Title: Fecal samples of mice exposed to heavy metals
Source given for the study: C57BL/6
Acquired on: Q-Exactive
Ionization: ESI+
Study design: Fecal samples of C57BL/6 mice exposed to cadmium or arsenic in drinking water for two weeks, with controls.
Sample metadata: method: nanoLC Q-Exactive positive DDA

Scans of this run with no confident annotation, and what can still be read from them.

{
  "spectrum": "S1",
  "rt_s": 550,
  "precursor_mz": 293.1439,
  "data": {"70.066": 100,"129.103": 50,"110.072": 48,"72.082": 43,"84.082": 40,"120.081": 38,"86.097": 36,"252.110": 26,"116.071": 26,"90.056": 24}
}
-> Tentative formulas, best first: C14H21N4OS+ (59% of fragment height). Low-mass fragments fit 129.103 C6H13N2O+, 120.081 C8H10N+, 110.072 C5H8N3+, 90.056 C3H8NO2+, 86.097 C5H12N+, 84.082 C5H10N+, 72.082 C4H10N+, 70.066 C4H8N+. Often a marker: 120.081 (phenylalanine immonium), 110.072 (histidine immonium), 86.097 (leucine or isoleucine immonium); isomers are possible.

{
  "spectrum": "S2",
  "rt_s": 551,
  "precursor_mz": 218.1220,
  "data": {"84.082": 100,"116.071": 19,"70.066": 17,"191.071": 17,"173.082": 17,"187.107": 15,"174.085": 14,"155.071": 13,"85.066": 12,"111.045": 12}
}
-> Tentative formulas, best first: C10H20NO2S+ (54% of fragment height). Low-mass fragments fit 116.071 C5H10NO2+, 85.066 C5H9O+, 84.082 C5H10N+, 70.066 C4H8N+. Often a marker: 84.082 (lysine or pipecolate immonium), 70.066 (proline immonium); isomers are possible.

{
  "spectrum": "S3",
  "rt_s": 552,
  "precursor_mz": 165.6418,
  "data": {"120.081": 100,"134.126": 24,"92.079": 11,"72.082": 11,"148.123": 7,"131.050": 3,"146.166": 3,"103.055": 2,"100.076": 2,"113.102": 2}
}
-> No annotation.

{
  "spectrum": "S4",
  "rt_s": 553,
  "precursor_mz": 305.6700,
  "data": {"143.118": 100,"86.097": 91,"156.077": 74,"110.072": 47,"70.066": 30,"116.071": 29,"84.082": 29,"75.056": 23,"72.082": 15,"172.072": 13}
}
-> Low-mass fragments fit 86.097 C5H12N+, 84.082 C5H10N+, 75.056 C2H7N2O+, 72.082 C4H10N+, 70.066 C4H8N+. Often a marker: 84.082 (lysine or pipecolate immonium), 70.066 (proline immonium); isomers are possible.

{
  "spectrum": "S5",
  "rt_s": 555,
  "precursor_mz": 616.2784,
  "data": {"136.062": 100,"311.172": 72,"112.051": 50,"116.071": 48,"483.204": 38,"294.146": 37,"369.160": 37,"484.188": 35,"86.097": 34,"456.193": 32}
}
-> Tentative formulas, best first: C33H38N5O7+ (100% of fragment height). Low-mass fragments fit 116.071 C5H10NO2+, 112.051 C4H6N3O+, 86.097 C5H12N+. Often a marker: 86.097 (leucine or isoleucine immonium); isomers are possible.

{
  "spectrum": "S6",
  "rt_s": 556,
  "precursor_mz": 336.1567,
  "data": {"276.135": [100, "C14H18N3O3+ loss of C2H4O2"],"70.066": [77, "C4H8N+"],"72.082": [61, "C4H10N+"],"84.082": [52, "C5H10N+"],"86.097": [40, "C5H12N+"],"129.103": [34, "C6H13N2O+"],"116.071": [34, "C5H10NO2+"],"318.146": [33, "C16H20N3O4+ loss of H2O"],"187.109": [32, "C8H15N2O3+"],"300.135": [27, "C16H18N3O3+ loss of 2 H2O"]}
}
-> Ion C16H22N3O5+, likely [M+H]+ of C16H21N3O5; structure open. A better scan would help confirm this.

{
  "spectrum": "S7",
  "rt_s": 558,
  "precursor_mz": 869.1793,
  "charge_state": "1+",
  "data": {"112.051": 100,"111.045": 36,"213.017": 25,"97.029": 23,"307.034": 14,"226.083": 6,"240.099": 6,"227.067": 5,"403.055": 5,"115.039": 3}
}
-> Low-mass fragments fit 112.051 C4H6N3O+, 111.045 C6H7O2+, 97.029 C5H5O2+.

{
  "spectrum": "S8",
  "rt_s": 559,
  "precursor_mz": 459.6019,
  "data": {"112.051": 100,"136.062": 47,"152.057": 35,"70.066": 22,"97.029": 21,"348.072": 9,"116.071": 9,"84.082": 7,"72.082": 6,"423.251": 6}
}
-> Low-mass fragments fit 136.062 C5H6N5+, 116.071 C5H10NO2+, 112.051 C4H6N3O+, 97.029 C5H5O2+, 84.082 C5H10N+, 72.082 C4H10N+, 70.066 C4H8N+. Often a marker: 136.062 (protonated adenine), 70.066 (proline immonium); isomers are possible.

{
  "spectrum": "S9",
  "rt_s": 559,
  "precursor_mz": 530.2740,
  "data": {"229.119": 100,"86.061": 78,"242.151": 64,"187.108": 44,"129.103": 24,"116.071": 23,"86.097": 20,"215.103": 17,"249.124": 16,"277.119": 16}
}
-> Low-mass fragments fit 129.103 C6H13N2O+, 116.071 C5H10NO2+, 86.097 C5H12N+, 86.061 C4H8NO+. Often a marker: 86.097 (leucine or isoleucine immonium); isomers are possible.

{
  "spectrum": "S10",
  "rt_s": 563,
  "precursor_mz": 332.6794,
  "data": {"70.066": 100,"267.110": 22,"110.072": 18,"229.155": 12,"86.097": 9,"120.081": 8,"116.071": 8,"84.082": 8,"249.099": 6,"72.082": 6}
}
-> Low-mass fragments fit 120.081 C8H10N+, 116.071 C5H10NO2+, 110.072 C5H8N3+, 86.097 C5H12N+, 84.082 C5H10N+, 72.082 C4H10N+, 70.066 C4H8N+. Often a marker: 110.072 (histidine immonium), 70.066 (proline immonium); isomers are possible.

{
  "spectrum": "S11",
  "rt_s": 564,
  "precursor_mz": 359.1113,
  "data": {"194.068": [100, "C7H8N5O2+"],"152.046": [18, "C6H6N3O2+"],"359.111": [16, "C15H15N6O5+ (precursor)"],"70.066": [15, "C4H8N+"],"176.057": [15, "C7H6N5O+"],"86.097": 12,"84.082": [10, "C5H10N+"],"271.084": [10, "C13H11N4O3+ loss of C2H4N2O2"],"116.071": [9, "C5H10NO2+"],"86.036": 9}
}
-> Ion formula probably C15H15N6O5+. This ion alone may not settle the call.

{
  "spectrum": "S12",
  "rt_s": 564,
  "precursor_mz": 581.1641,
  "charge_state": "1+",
  "data": {"152.057": 100,"81.034": [68, "C5H5O+"],"216.089": 44,"136.062": [32, "C5H6N5+"],"161.060": 4,"70.066": 3}
}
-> Tentatively Nc1nc2c(ncn2C2CC(O)C(COP(=O)(O)OCC3OC(n4cnc5c(N)ncnc54)CC3O)O2)c(=O)[nH]1 or a related isomer (C20H25N10O9P, [M+H]+). Likely class: Purine nucleotides.
Possible structures for C20H25N10O9P [M+H]+ (probability): Nc1nc2c(ncn2C2CC(O)C(COP(=O)(O)OC3CC(n4cnc5c(N)ncnc54)OC3CO)O2)c(=O)[nH]1, p=0.25 | Nc1nc2c(ncn2C2CC(O)C(COP(=O)(O)OCC3OC(n4cnc5c(N)ncnc54)CC3O)O2)c(=O)[nH]1, p=0.20 | Nc1nc2c(ncn2C2CC(OP(=O)(O)OCC3OC(n4cnc5c(N)ncnc54)CC3O)C(CO)O2)c(=O)[nH]1, p=0.06 | Nc1nc2c(ncn2C2OC(CO)CC2OP(=O)(O)OCC2OC(n3cnc4c(N)ncnc43)CC2O)c(=O)[nH]1, p=0.04 | other, p=0.45

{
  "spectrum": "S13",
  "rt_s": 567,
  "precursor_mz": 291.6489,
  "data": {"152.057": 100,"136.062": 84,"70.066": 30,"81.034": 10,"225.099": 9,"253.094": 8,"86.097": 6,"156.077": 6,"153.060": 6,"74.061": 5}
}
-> Low-mass fragments fit 86.097 C5H12N+, 81.034 C5H5O+, 70.066 C4H8N+. Often a marker: 70.066 (proline immonium); isomers are possible.

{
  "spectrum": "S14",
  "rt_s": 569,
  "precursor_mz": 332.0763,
  "data": {"136.062": [100, "C5H6N5+"],"70.066": [14, "C4H8N+"],"81.034": [13, "C5H5O+"],"84.082": [6, "C5H10N+"],"116.071": [6, "C5H10NO2+"],"86.097": [5, "C5H12N+"],"110.072": 4,"72.082": 3}
}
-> [M+H]+ of C10H14N5O6P; probably Deoxyadenosine monophosphate, Nc1ncnc2c1ncn2C1CC(O)C(COP(=O)(O)O)O1 or a near isomer. Likely class: Purine nucleotides.
Possible structures for C10H14N5O6P [M+H]+ (probability): Deoxyadenosine monophosphate, Nc1ncnc2c1ncn2C1CC(O)C(COP(=O)(O)O)O1, p=0.19 | Nc1ncnc2c1ncn2C1CC(OP(=O)(O)O)C(CO)O1, p=0.09 | oxetanocin A 4-(dihydrogen phosphate), Nc1ncnc2c1ncn2C1OC(COP(=O)(O)O)C1CO, p=0.04 | other, p=0.68

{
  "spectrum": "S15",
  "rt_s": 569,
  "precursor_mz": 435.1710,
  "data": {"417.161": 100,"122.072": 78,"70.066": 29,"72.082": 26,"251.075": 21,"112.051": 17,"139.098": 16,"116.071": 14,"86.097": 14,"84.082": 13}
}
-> Tentative formulas, best first: C20H27N4O5S+ (97% of fragment height). Top candidate: [M+H]+ of C20H26N4O5S. If C20H27N4O5S+: peaks explained: 417.161 C20H25N4O4S+, 251.075 C13H15O3S+, 139.098 C6H11N4+, 122.072 C6H8N3+, 116.071 C5H10NO2+, 112.051 C4H6N3O+, 86.097 C5H12N+, 84.082 C5H10N+, 72.082 C4H10N+, 70.066 C4H8N+. Precursor loses H2O to 417.161.

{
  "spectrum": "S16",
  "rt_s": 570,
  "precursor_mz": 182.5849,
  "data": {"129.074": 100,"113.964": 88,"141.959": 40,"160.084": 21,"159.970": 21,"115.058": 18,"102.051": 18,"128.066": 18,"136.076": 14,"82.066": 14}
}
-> No confident match or formula.

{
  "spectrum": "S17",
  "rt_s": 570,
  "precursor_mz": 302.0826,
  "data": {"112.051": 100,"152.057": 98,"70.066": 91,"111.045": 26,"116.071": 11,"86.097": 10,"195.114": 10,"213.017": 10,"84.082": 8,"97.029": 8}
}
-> Ion formula C14H17NNaO3S+; adduct and structure open. This ion alone may not settle the call.

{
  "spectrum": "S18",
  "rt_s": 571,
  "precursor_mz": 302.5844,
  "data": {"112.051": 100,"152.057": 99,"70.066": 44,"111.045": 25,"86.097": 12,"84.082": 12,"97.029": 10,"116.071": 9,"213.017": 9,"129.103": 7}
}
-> Low-mass fragments fit 97.029 C5H5O2+, 86.097 C5H12N+, 84.082 C5H10N+, 70.066 C4H8N+. Often a marker: 70.066 (proline immonium); isomers are possible.

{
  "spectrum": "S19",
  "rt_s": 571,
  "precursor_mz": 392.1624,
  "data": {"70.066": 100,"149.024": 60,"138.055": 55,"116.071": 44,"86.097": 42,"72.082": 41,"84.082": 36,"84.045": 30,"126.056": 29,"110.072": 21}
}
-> Low-mass fragments fit 138.055 C7H8NO2+, 126.056 C6H8NO2+, 116.071 C5H10NO2+, 110.072 C5H8N3+, 86.097 C5H12N+, 84.082 C5H10N+, 84.045 C4H6NO+, 72.082 C4H10N+, 70.066 C4H8N+. Often a marker: 110.072 (histidine immonium), 84.082 (lysine or pipecolate immonium), 84.045 (glutamate or glutamine fragment); isomers are possible.

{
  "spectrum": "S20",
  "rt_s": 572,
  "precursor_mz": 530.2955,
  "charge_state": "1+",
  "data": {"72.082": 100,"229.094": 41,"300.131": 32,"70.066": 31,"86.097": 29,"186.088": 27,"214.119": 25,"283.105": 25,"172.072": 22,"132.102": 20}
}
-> Low-mass fragments fit 172.072 C6H10N3O3+, 132.102 C6H14NO2+, 86.097 C5H12N+, 72.082 C4H10N+, 70.066 C4H8N+. Often a marker: 86.097 (leucine or isoleucine immonium), 70.066 (proline immonium); isomers are possible.

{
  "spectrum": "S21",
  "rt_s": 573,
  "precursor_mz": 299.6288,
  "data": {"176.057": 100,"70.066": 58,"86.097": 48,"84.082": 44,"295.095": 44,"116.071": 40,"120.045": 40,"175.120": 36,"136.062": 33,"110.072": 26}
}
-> Low-mass fragments fit 86.097 C5H12N+, 84.082 C5H10N+, 70.066 C4H8N+. Often a marker: 86.097 (leucine or isoleucine immonium), 84.082 (lysine or pipecolate immonium), 70.066 (proline immonium); isomers are possible.

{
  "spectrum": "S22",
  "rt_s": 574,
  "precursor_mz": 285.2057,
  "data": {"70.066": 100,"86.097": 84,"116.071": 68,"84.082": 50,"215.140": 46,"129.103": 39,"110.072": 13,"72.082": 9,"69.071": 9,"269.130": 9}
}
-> Low-mass fragments fit 110.072 C5H8N3+, 86.097 C5H12N+, 84.082 C5H10N+, 72.082 C4H10N+, 70.066 C4H8N+, 69.071 C5H9+. Often a marker: 86.097 (leucine or isoleucine immonium), 84.082 (lysine or pipecolate immonium), 70.066 (proline immonium); isomers are possible.

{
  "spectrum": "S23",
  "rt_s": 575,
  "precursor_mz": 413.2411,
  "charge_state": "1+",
  "data": {"413.241": [100, "C19H33N4O6+ (precursor)"],"70.066": [43, "C4H8N+"],"116.071": [21, "C5H10NO2+"],"84.082": [18, "C5H10N+"],"72.082": [15, "C4H10N+"],"86.097": [14, "C5H12N+"],"308.198": [11, "C16H26N3O3+"],"110.072": [9, "C5H8N3+"],"371.230": [8, "C17H31N4O5+ loss of C2H2O"],"215.140": [8, "C10H19N2O3+"]}
}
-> Ion formula probably C19H33N4O6+. This spectrum alone may not be enough to confirm it.

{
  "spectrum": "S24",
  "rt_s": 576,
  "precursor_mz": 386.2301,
  "data": {"386.229": [100, "C18H32N3O6+ (precursor)"],"340.224": [14, "C17H30N3O4+ loss of CH2O2"],"70.066": [13, "C4H8N+"],"256.061": 12,"110.072": [10, "C5H8N3+"],"156.077": [9, "C6H10N3O2+"],"179.031": [9, "C4H7N2O6+"],"86.097": [8, "C5H12N+"],"72.082": [8, "C4H10N+"],"84.082": [8, "C5H10N+"]}
}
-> Ion formula probably C18H32N3O6+.

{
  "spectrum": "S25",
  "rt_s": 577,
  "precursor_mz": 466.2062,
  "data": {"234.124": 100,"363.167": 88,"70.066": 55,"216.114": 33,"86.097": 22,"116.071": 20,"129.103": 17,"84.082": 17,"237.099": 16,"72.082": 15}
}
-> Low-mass fragments fit 129.103 C6H13N2O+, 116.071 C5H10NO2+, 86.097 C5H12N+, 84.082 C5H10N+, 72.082 C4H10N+, 70.066 C4H8N+. Often a marker: 86.097 (leucine or isoleucine immonium), 84.082 (lysine or pipecolate immonium), 70.066 (proline immonium); isomers are possible.

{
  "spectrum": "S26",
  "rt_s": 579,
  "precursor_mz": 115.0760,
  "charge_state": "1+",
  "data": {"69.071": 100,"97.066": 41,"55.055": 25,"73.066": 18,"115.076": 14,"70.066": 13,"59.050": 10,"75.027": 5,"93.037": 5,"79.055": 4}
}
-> Precursor loses H2O to 97.066, C2H2O to 73.066, CH2O2 to 69.071, C2H4O2 to 55.055. Low-mass fragments fit 97.066 C6H9O+, 73.066 C4H9O+, 70.066 C4H8N+, 69.071 C5H9+.

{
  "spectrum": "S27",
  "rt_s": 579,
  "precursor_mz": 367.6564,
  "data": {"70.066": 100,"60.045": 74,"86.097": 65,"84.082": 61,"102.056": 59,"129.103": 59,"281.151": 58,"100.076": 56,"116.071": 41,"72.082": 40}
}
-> Low-mass fragments fit 129.103 C6H13N2O+, 116.071 C5H10NO2+, 102.056 C4H8NO2+, 100.076 C5H10NO+, 86.097 C5H12N+, 84.082 C5H10N+, 72.082 C4H10N+, 70.066 C4H8N+. Often a marker: 86.097 (leucine or isoleucine immonium), 84.082 (lysine or pipecolate immonium), 70.066 (proline immonium); isomers are possible.

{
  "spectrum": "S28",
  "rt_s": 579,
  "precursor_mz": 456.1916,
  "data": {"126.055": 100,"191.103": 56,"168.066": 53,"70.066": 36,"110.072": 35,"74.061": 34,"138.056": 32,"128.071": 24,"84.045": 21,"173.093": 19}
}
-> Low-mass fragments fit 173.093 C7H13N2O3+, 138.056 C7H8NO2+, 128.071 C6H10NO2+, 126.055 C6H8NO2+, 110.072 C5H8N3+, 84.045 C4H6NO+, 74.061 C3H8NO+, 70.066 C4H8N+. Often a marker: 110.072 (histidine immonium), 84.045 (glutamate or glutamine fragment), 70.066 (proline immonium); isomers are possible.

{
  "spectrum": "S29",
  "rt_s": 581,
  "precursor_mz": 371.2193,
  "data": {"70.066": [100, "C4H8N+"],"285.011": 86,"91.058": 82,"84.082": [75, "C5H10N+"],"73.048": 70,"371.221": [66, "C18H31N2O6+ (precursor)"],"86.097": [54, "C5H12N+"],"116.071": [53, "C5H10NO2+"],"129.103": [53, "C6H13N2O+"],"72.082": [49, "C4H10N+"]}
}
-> Ion formula probably C18H31N2O6+. A better scan would help confirm this.

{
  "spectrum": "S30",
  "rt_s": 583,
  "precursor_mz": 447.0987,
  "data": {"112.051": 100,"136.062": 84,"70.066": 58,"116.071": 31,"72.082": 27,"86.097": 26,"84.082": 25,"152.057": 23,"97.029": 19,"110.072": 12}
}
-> Low-mass fragments fit 136.062 C5H6N5+, 116.071 C5H10NO2+, 112.051 C4H6N3O+, 110.072 C5H8N3+, 97.029 C5H5O2+, 86.097 C5H12N+, 84.082 C5H10N+, 72.082 C4H10N+, 70.066 C4H8N+. Often a marker: 136.062 (protonated adenine), 86.097 (leucine or isoleucine immonium), 84.082 (lysine or pipecolate immonium); isomers are possible.

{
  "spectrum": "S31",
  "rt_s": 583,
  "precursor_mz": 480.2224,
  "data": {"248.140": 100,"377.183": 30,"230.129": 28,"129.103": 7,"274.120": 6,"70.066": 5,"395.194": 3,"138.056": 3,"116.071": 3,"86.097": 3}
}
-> Low-mass fragments fit 129.103 C6H13N2O+, 70.066 C4H8N+.

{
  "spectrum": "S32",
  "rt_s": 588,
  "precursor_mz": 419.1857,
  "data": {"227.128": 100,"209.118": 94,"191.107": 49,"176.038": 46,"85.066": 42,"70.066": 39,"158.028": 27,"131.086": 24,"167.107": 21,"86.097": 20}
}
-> Tentative formulas, best first: C18H31N2O7S+ (94% of fragment height); C21H28ClN4O3+ (95% of fragment height). Top candidate: [M+H]+ of C18H30N2O7S. If C18H31N2O7S+: assigned ions: 227.128 C12H19O4+, 209.118 C12H17O3+, 191.107 C12H15O2+, 176.038 C6H10NO3S+, 167.107 C10H15O2+, 158.028 C6H8NO2S+, 131.086 C10H11+, 86.097 C5H12N+, 85.066 C5H9O+, 70.066 C4H8N+.

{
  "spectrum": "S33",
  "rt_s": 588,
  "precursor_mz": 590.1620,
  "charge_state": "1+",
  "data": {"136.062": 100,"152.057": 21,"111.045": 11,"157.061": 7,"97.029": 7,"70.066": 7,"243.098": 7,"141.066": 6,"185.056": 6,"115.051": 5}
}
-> Low-mass fragments fit 157.061 C6H9N2O3+, 141.066 C6H9N2O2+, 136.062 C5H6N5+, 111.045 C6H7O2+, 97.029 C5H5O2+, 70.066 C4H8N+. Often a marker: 136.062 (protonated adenine); isomers are possible.

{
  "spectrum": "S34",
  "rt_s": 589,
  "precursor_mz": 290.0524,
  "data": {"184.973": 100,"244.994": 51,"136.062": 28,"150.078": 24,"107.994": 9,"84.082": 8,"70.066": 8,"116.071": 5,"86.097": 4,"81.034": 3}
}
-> Precursor loses C2H7N to 244.994. Low-mass fragments fit 136.062 C5H6N5+, 116.071 C5H10NO2+, 84.082 C5H10N+, 70.066 C4H8N+. Often a marker: 136.062 (protonated adenine); isomers are possible.
